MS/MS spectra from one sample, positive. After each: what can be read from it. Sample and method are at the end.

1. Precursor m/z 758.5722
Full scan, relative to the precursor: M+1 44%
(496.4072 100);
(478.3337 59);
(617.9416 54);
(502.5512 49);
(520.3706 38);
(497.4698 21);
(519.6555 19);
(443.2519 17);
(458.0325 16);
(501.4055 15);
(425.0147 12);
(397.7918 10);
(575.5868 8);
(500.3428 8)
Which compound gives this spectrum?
Tentative composition C42H81NO8P+. A better scan would help confirm this. Retention time: 39.1 min. Collision energy 35.

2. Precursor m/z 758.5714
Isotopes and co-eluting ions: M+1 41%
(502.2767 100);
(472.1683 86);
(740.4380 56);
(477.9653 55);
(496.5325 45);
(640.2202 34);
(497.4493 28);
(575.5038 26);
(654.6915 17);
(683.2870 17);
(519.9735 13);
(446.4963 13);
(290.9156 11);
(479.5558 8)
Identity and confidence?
Tentative composition C42H81NO8P+. Much of the strong signal is not assigned to this ion. Retention time: 40.0 min. Collision energy 35.

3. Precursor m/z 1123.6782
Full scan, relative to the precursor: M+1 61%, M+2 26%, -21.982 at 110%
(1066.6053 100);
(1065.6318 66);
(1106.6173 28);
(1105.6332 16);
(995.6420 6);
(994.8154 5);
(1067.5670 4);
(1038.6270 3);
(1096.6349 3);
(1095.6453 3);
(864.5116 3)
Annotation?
[M+Na]+ of C60H92N8O11; a weak lead is Aureobasidin A, CCC(C)C1NC(=O)C2CCCN2C(=O)C(Cc2ccccc2)N(C)C(=O)C(Cc2ccccc2)NC(=O)C(C(C)C)N(C)C(=O)C(C(C)CC)OC(=O)C(C(C)(C)O)N(C)C(=O)C(CC(C)C)NC(=O)C(C(C)C)N(C)C1=O or something close to it. Retention time: 40.4 min. Collision energy 35.

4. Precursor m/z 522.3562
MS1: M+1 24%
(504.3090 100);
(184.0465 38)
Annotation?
The ion is C26H53NO7P+. A better scan would help confirm this. Much of the strong signal is not assigned to this ion. Retention time: 45.0 min. Collision energy 35.

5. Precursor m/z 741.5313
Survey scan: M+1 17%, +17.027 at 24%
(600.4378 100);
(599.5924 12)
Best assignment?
Tentative composition C41H75NO8P+. What was isolated is the M+1 isotope of that ion. Retention time: 46.5 min. Collision energy 35.

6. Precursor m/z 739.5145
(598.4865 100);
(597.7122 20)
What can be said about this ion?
Tentative composition C41H73NO8P+. What was isolated is the M+1 isotope of that ion. Retention time: 48.9 min. Collision energy 35.

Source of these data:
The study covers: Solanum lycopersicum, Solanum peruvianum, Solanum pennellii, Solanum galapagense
Instrument: LTQ-FT (Thermo Fisher Scientific)
Sample: cultivar: LA1589; tissue: fruit; organism: Solanum pimpinellifolium
Project: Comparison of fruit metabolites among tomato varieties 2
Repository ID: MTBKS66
